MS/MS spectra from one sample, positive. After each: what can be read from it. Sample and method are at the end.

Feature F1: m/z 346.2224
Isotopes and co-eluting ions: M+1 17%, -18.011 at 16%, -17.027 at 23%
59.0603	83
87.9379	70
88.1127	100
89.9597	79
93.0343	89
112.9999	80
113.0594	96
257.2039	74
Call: Composition C17H32NO6+; not identified further. This scan alone may not settle the call. Some main peaks are unassigned, so the spectrum may be mixed. It comes off at 497 s. Energy setting: 30.

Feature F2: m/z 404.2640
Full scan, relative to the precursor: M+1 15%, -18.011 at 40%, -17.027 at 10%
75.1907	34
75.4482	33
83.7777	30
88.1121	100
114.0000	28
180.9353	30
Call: Best ion formula, uncertain: C20H38NO7+. Another ion of the same compound would help confirm this. Some main peaks are unassigned, so the spectrum may be mixed. It comes off at 497 s. Energy setting: 30.

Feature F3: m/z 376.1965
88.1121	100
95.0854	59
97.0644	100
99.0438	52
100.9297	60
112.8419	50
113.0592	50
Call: Best ion formula, uncertain: C17H30NO8+. This scan alone may not settle the call. Confidence 0.84. The spectrum may be mixed. It comes off at 495 s. Energy setting: 30.
Peaks: m/z 95.0854 C7H11+ | m/z 97.0644 C6H9O+ | m/z 99.0438 C5H7O2+ | m/z 113.0592 C6H9O2+

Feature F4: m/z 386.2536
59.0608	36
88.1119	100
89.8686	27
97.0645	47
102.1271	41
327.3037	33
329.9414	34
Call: Best ion formula, uncertain: C20H36NO6+. This scan alone may not settle the call. Confidence 0.79. The spectrum may be mixed. It comes off at 495 s. Energy setting: 30.
Peaks: m/z 88.1119 C5H14N+ | m/z 97.0645 C6H9O+ | m/z 102.1271 C6H16N+

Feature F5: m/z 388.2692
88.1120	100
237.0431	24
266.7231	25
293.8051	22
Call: Best ion formula, uncertain: C20H38NO6+. This scan alone may not settle the call. Confidence 0.73. The spectrum may be mixed. It comes off at 496 s. Energy setting: 30.
Peaks: m/z 88.1120 C5H14N+

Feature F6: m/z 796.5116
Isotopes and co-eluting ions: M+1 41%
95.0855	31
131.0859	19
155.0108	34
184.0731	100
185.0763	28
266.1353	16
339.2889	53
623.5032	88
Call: Likely the lipid PS 37:5 (C43H74NO10P, [M+H]+). Confidence 0.80. It comes off at 495 s. Energy setting: 30.
Peaks: m/z 95.0855 C7H11+ | m/z 131.0859 C10H11+ | m/z 155.0108 C3H8O5P+ | m/z 184.0731 C5H15NO4P+ | m/z 339.2889 C21H39O3+ | m/z 623.5032 C41H67O4+

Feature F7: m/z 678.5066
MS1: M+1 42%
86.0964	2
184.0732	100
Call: Likely the lipid PC 28:0 (C36H72NO8P, [M+H]+). Confidence 0.73. It comes off at 494 s. Energy setting: 30.
Peaks: m/z 184.0732 C5H15NO4P+

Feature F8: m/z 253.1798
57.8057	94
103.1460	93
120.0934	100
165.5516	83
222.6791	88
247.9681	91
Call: Best ion formula, uncertain: C15H25O3+. This scan alone may not settle the call. Some main peaks are unassigned, so the spectrum may be mixed. The spectrum may be mixed. It comes off at 494 s. Energy setting: 30.

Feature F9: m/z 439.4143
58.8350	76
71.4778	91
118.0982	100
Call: Best ion formula, uncertain: C28H55O3+. Another ion of the same compound would help confirm this. Some main peaks are unassigned, so the spectrum may be mixed. The spectrum may be mixed. It comes off at 495 s. Energy setting: 30.

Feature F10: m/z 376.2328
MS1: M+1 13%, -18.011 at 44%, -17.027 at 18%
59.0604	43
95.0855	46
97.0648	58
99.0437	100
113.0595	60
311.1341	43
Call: Best ion formula, uncertain: C18H34NO7+. This scan alone may not settle the call. Confidence 0.85. It comes off at 495 s. Energy setting: 30.
Peaks: m/z 95.0855 C7H11+ | m/z 97.0648 C6H9O+ | m/z 99.0437 C5H7O2+ | m/z 113.0595 C6H9O2+

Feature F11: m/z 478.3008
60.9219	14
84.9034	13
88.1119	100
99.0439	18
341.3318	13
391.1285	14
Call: Small ions: 99.0439 C5H7O2+, 88.1119 C5H14N+. Formula candidates: C23H44NO9+ (score 0.35, explains 49%). The spectrum may be mixed. It comes off at 495 s. Energy setting: 30.

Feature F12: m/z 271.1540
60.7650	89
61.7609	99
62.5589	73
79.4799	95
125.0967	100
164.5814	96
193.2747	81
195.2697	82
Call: Composition C14H23O5+; not identified further. Another ion of the same compound would help confirm this. Some main peaks are unassigned, so the spectrum may be mixed. The spectrum may be mixed. It comes off at 496 s. Energy setting: 30.

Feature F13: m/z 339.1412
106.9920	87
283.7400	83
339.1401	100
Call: Best ion formula, uncertain: C15H24NaO7+. Another ion of the same compound would help confirm this. The spectrum may be mixed. It comes off at 496 s. Energy setting: 30.

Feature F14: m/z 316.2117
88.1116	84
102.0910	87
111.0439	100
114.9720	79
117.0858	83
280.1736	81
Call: Best ion formula, uncertain: C16H30NO5+. Confidence 0.62. The spectrum may be mixed. It comes off at 496 s. Energy setting: 30.
Peaks: m/z 88.1116 C5H14N+ | m/z 102.0910 C5H12NO+ | m/z 111.0439 C6H7O2+

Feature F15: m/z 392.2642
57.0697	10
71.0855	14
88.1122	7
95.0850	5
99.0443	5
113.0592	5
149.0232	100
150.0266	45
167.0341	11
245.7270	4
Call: Best ion formula, uncertain: C19H38NO7+. Another ion of the same compound would help confirm this. Confidence 0.67. The spectrum may be mixed. It comes off at 496 s. Energy setting: 30.
Peaks: m/z 57.0697 C4H9+ | m/z 71.0855 C5H11+ | m/z 88.1122 C5H14N+ | m/z 95.0850 C7H11+ | m/z 99.0443 C5H7O2+ | m/z 113.0592 C6H9O2+ | m/z 149.0232 C8H5O3+ | m/z 167.0341 C8H7O4+

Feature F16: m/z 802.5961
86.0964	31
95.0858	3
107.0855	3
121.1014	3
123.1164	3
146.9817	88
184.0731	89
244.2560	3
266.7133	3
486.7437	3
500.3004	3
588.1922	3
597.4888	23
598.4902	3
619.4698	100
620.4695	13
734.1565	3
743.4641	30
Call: Likely the lipid PC 36:2;O (C44H84NO9P, [M+H]+). This scan alone may not settle the call. Confidence 0.87. The spectrum may be mixed. It comes off at 494 s. Energy setting: 30.
Peaks: m/z 86.0964 C5H12N+ | m/z 184.0731 C5H15NO4P+ | m/z 619.4698 C34H68O7P+

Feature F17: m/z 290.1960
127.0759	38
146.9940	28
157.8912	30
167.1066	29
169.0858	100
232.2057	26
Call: Best ion formula, uncertain: C14H28NO5+. This scan alone may not settle the call. Some main peaks are unassigned, so the spectrum may be mixed. The spectrum may be mixed. It comes off at 494 s. Energy setting: 30.

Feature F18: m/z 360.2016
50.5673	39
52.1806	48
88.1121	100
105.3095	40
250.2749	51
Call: Best ion formula, uncertain: C17H30NO7+. This scan alone may not settle the call. Some main peaks are unassigned, so the spectrum may be mixed. The spectrum may be mixed. It comes off at 494 s. Energy setting: 30.

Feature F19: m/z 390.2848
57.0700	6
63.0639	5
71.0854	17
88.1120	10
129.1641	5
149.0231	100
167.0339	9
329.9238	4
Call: Best ion formula, uncertain: C20H40NO6+. Another ion of the same compound would help confirm this. Confidence 0.68. The spectrum may be mixed. It comes off at 496 s. Energy setting: 30.
Peaks: m/z 57.0700 C4H9+ | m/z 71.0854 C5H11+ | m/z 88.1120 C5H14N+ | m/z 129.1641 C9H21+ | m/z 149.0231 C8H5O3+ | m/z 167.0339 C8H7O4+

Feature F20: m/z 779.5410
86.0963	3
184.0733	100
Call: Likely the lipid PC 36:6 (C44H76NO8P, [M+H]+). The selected precursor is its M+1 isotope peak. Confidence 0.82. It comes off at 496 s. Energy setting: 30.

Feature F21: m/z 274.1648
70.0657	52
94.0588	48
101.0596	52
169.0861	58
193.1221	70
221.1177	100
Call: Best ion formula, uncertain: C13H24NO5+. Confidence 0.73. The spectrum may be mixed. It comes off at 496 s. Energy setting: 30.
Peaks: m/z 70.0657 C4H8N+ | m/z 101.0596 C5H9O2+ | m/z 169.0861 C9H13O3+ | m/z 193.1221 C12H17O2+ | m/z 221.1177 C13H17O3+

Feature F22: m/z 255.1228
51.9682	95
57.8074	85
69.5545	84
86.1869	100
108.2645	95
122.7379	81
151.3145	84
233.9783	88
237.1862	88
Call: Best ion formula, uncertain: C13H19O5+. Another ion of the same compound would help confirm this. Some main peaks are unassigned, so the spectrum may be mixed. The spectrum may be mixed. It comes off at 496 s. Energy setting: 30.

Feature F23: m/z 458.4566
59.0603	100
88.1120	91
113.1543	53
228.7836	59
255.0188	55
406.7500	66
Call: Best ion formula, uncertain: C28H60NO3+. This scan alone may not settle the call. Some main peaks are unassigned, so the spectrum may be mixed. The spectrum may be mixed. It comes off at 496 s. Energy setting: 30.

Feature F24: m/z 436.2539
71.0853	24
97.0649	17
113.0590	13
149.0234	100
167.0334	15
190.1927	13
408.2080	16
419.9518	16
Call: Small ions: 97.0649 C6H9O+, 71.0853 C5H11+. The spectrum may be mixed. It comes off at 495 s. Energy setting: 30.

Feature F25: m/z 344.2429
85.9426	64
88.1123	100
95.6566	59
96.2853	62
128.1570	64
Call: Best ion formula, uncertain: C18H34NO5+. Some main peaks are unassigned, so the spectrum may be mixed. The spectrum may be mixed. It comes off at 496 s. Energy setting: 30.

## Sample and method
Source: Caenorhabditis elegans
Instrument: Thermo Orbitrap ID-X Tribrid
Material: whole worms (day 1 adults)
Time: day 1 adult
Genotype: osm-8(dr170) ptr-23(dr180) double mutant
Method: positive mode lipidomics, C18
Medium: NGM plates with OP50, 51 mM NaCl
Sample metadata: sample source: C.Elegans tissue
Study: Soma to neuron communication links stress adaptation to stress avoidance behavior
